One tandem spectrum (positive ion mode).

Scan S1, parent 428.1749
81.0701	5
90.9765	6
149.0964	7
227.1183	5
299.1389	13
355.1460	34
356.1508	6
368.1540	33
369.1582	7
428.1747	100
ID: Mass differences fit C2H4O2 to 368.1540. Small ions: 149.0964 C10H13O+, 81.0701 C6H9+. No confident formula. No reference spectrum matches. Observed at 4.7 min.

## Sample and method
Source: Homo sapiens
Instrument: Q Exactive
Preparation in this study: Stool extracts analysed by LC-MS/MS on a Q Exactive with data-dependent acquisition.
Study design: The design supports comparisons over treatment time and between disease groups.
Sample metadata: clinical group: ulcerative colitis; time: week 1; material: feces
Title: Untargeted Metabolomics Samples UCSD
MassIVE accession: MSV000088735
